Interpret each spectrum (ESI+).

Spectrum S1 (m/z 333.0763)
333.075 | 1000 C20H13O5+ (precursor); 273.054 | 211; 304.071 | 147 C19H12O4+•; 287.070 | 128 C19H11O3+ (loss of CH2O2); 315.065 | 123 C20H11O4+ (loss of H2O); 293.058 | 90; 291.065 | 60 C18H11O4+ (loss of C2H2O); 158.974 | 57; 270.042 | 49; 217.065 | 46 C16H9O+ (loss of C4H4O4); 305.078 | 45; 288.048 | 45; 286.062 | 44 C19H10O3+•; 316.071 | 43
-> Ion formula probably C20H13O5+. A better scan would help confirm this. Estimated probability 0.81. Observed at 304 s.

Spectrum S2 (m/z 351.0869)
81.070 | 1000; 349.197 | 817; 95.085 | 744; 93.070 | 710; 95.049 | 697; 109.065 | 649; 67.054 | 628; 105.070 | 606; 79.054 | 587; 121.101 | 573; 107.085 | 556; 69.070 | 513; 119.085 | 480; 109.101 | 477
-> Ion formula probably C20H15O6+. A better scan would help confirm this. Observed at 304 s.

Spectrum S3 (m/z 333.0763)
333.075 | 1000 C20H13O5+ (precursor); 273.054 | 199; 304.070 | 146; 287.070 | 114 C19H11O3+ (loss of CH2O2); 315.065 | 108 C20H11O4+ (loss of H2O); 293.058 | 91; 270.042 | 58; 291.065 | 57 C18H11O4+ (loss of C2H2O); 158.974 | 54; 288.049 | 51; 303.065 | 49 C19H11O4+ (loss of CH2O); 316.070 | 48; 331.188 | 48; 286.062 | 46 C19H10O3+•
-> Ion formula probably C20H13O5+. A better scan would help confirm this. Estimated probability 0.81. Observed at 304 s.

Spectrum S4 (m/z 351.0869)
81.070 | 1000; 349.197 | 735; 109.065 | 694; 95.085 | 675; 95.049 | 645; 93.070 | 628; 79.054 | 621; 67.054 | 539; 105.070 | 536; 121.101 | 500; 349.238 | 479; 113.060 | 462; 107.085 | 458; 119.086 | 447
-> Ion formula probably C20H15O6+. A better scan would help confirm this. Observed at 304 s.

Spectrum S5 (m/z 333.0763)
333.075 | 1000 C20H13O5+ (precursor); 273.054 | 218; 304.071 | 131 C19H12O4+•; 315.065 | 115 C20H11O4+ (loss of H2O); 287.070 | 109 C19H11O3+ (loss of CH2O2); 293.058 | 100; 291.065 | 65 C18H11O4+ (loss of C2H2O); 158.974 | 63; 270.042 | 62; 217.064 | 51 C16H9O+ (loss of C4H4O4); 288.049 | 51; 316.070 | 48; 305.078 | 47; 303.065 | 45 C19H11O4+ (loss of CH2O)
-> Ion formula probably C20H13O5+. A better scan would help confirm this. Estimated probability 0.81. Observed at 304 s.

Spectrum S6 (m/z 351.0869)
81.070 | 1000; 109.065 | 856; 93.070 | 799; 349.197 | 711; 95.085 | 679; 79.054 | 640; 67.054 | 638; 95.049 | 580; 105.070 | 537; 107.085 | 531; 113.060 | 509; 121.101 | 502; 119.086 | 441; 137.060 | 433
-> Ion formula probably C20H15O6+. A better scan would help confirm this. Observed at 304 s.

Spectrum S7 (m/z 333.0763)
333.075 | 1000 C20H13O5+ (precursor); 273.054 | 214; 304.070 | 146; 287.070 | 132 C19H11O3+ (loss of CH2O2); 315.065 | 131 C20H11O4+ (loss of H2O); 293.058 | 106; 158.974 | 72; 270.042 | 70; 291.065 | 69 C18H11O4+ (loss of C2H2O); 288.050 | 60; 303.065 | 53 C19H11O4+ (loss of CH2O); 305.078 | 52; 286.062 | 52 C19H10O3+•; 331.188 | 45
-> Ion formula probably C20H13O5+. A better scan would help confirm this. Estimated probability 0.81. Observed at 304 s.

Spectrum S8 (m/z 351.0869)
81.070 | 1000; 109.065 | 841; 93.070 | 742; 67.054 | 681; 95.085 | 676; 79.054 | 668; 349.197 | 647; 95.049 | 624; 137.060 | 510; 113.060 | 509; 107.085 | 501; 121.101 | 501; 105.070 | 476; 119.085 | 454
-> Ion formula probably C20H15O6+. A better scan would help confirm this. Observed at 304 s.

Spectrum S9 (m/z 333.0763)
333.075 | 1000 C20H13O5+ (precursor); 273.054 | 193; 304.071 | 131 C19H12O4+•; 293.058 | 118; 287.070 | 113 C19H11O3+ (loss of CH2O2); 315.065 | 104 C20H11O4+ (loss of H2O); 270.042 | 75; 291.065 | 66 C18H11O4+ (loss of C2H2O); 288.050 | 61; 158.974 | 59; 305.078 | 48; 331.188 | 44; 303.065 | 43 C19H11O4+ (loss of CH2O); 316.070 | 43
-> Ion formula probably C20H13O5+. A better scan would help confirm this. Estimated probability 0.81. Observed at 304 s.

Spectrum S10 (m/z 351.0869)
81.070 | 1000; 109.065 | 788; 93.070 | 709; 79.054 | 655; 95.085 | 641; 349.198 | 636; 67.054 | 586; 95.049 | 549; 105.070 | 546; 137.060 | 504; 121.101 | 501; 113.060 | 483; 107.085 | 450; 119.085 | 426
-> Ion formula probably C20H15O6+. A better scan would help confirm this. Observed at 305 s.

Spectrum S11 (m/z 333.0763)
333.075 | 1000 C20H13O5+ (precursor); 273.054 | 196; 304.071 | 133 C19H12O4+•; 287.070 | 123 C19H11O3+ (loss of CH2O2); 293.058 | 119; 315.065 | 111 C20H11O4+ (loss of H2O); 158.974 | 71; 270.042 | 69; 291.065 | 64 C18H11O4+ (loss of C2H2O); 288.050 | 63; 331.188 | 47; 217.065 | 45 C16H9O+ (loss of C4H4O4); 305.079 | 45 C19H13O4+ (loss of CO); 316.070 | 43
-> Ion formula probably C20H13O5+. A better scan would help confirm this. Estimated probability 0.81. Observed at 305 s.

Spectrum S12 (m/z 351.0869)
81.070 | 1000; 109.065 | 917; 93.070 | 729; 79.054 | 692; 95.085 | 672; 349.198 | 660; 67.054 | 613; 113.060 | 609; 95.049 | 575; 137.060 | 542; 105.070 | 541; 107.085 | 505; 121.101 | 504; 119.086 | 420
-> Ion formula probably C20H15O6+. A better scan would help confirm this. Observed at 305 s.

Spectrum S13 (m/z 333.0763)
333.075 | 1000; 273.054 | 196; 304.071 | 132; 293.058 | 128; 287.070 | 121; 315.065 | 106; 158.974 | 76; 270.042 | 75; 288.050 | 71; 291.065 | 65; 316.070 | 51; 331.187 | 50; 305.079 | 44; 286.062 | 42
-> Ion formula probably C20H13O5+. A better scan would help confirm this. Observed at 305 s.

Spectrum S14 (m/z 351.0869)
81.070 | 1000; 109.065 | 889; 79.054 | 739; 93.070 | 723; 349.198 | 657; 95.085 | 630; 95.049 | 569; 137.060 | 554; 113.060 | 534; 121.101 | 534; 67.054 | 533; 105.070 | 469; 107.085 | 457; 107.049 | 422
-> Ion formula probably C20H15O6+. A better scan would help confirm this. Observed at 305 s.

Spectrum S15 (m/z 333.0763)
333.075 | 1000 C20H13O5+ (precursor); 273.054 | 201; 293.058 | 137; 304.071 | 132 C19H12O4+•; 287.070 | 123 C19H11O3+ (loss of CH2O2); 315.065 | 118 C20H11O4+ (loss of H2O); 158.974 | 88; 270.042 | 75; 291.065 | 68 C18H11O4+ (loss of C2H2O); 288.049 | 67; 303.065 | 56 C19H11O4+ (loss of CH2O); 331.188 | 53; 217.064 | 48 C16H9O+ (loss of C4H4O4); 316.070 | 48
-> Ion formula probably C20H13O5+. A better scan would help confirm this. Estimated probability 0.81. Observed at 305 s.

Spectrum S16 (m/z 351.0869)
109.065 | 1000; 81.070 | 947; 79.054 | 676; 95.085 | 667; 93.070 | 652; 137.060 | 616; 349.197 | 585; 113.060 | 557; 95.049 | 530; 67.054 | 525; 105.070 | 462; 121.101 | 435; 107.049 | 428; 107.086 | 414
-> Ion formula probably C20H15O6+. A better scan would help confirm this. Observed at 305 s.

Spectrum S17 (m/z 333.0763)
333.075 | 1000 C20H13O5+ (precursor); 273.054 | 195; 293.058 | 135; 304.071 | 125 C19H12O4+•; 287.070 | 117 C19H11O3+ (loss of CH2O2); 315.065 | 110 C20H11O4+ (loss of H2O); 270.042 | 89; 158.974 | 85; 288.050 | 76; 291.065 | 67 C18H11O4+ (loss of C2H2O); 305.079 | 50 C19H13O4+ (loss of CO); 331.187 | 48; 316.070 | 47; 286.062 | 46 C19H10O3+•
-> Ion formula probably C20H13O5+. A better scan would help confirm this. Estimated probability 0.81. Observed at 305 s.

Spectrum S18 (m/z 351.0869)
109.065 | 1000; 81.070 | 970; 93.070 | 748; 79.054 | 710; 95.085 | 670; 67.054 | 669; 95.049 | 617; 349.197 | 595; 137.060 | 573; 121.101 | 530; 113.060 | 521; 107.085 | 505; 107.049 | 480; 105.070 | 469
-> Ion formula probably C20H15O6+. A better scan would help confirm this. Observed at 305 s.

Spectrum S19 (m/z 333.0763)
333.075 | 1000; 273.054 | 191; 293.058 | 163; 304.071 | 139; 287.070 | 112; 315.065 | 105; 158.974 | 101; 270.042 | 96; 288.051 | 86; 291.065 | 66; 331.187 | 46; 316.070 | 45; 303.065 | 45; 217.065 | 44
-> Ion formula probably C20H13O5+. A better scan would help confirm this. Observed at 305 s.

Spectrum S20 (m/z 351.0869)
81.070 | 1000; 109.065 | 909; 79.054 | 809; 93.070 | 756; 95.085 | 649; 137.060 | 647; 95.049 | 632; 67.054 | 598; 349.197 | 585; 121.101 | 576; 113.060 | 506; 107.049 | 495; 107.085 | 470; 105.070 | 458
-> Ion formula probably C20H15O6+. A better scan would help confirm this. Observed at 305 s.

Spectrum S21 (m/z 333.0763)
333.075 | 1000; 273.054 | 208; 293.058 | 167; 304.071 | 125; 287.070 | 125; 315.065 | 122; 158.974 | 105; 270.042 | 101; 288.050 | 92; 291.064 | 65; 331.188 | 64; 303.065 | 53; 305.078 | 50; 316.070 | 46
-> Ion formula probably C20H13O5+. A better scan would help confirm this. Observed at 305 s.

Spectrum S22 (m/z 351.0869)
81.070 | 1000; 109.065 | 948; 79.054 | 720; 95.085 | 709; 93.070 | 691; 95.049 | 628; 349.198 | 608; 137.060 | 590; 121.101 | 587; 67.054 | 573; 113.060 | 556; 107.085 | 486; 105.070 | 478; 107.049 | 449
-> Ion formula probably C20H15O6+. A better scan would help confirm this. Observed at 306 s.

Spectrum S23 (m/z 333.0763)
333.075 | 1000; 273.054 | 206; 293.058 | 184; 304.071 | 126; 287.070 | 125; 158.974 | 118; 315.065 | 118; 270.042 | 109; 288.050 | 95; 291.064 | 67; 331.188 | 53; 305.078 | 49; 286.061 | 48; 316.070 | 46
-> Ion formula probably C20H13O5+. A better scan would help confirm this. Observed at 306 s.

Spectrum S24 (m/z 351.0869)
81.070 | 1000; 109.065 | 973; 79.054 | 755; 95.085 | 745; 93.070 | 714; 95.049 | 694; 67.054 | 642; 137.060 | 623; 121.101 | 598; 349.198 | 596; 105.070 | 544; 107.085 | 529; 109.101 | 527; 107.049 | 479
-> Ion formula probably C20H15O6+. A better scan would help confirm this. Observed at 306 s.

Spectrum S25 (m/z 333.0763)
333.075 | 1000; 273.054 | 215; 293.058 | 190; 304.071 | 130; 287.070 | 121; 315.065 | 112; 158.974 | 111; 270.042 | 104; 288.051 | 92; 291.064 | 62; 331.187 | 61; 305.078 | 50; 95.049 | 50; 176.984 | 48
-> Ion formula probably C20H13O5+. A better scan would help confirm this. Observed at 306 s.

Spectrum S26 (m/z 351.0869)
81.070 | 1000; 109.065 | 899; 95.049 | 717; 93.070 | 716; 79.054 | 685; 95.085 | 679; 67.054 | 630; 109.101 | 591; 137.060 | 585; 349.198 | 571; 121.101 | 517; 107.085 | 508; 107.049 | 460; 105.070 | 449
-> Ion formula probably C20H15O6+. A better scan would help confirm this. Observed at 306 s.

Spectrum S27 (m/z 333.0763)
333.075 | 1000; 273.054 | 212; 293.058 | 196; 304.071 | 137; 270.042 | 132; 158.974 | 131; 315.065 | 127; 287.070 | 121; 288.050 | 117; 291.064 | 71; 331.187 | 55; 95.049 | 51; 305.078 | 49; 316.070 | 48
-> Ion formula probably C20H13O5+. A better scan would help confirm this. Observed at 306 s.

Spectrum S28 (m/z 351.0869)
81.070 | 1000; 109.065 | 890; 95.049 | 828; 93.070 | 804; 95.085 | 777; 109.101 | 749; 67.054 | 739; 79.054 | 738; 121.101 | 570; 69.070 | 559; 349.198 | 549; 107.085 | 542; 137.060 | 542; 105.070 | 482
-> Ion formula probably C20H15O6+. A better scan would help confirm this. Observed at 306 s.

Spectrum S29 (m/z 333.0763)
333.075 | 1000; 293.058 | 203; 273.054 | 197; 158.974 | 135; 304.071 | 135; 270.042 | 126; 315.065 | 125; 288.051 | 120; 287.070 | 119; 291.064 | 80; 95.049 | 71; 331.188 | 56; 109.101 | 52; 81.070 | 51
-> Reads as metal adduct ion. Estimated probability 0.52. Observed at 306 s.

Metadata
Instrument: Q Exactive
Preparation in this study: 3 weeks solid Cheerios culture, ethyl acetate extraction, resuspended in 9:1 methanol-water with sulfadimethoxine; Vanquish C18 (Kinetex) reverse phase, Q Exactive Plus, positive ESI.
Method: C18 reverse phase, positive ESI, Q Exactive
Run type: pooled QC
Title: Chemical and Genetic Fungal Diversity
Accession: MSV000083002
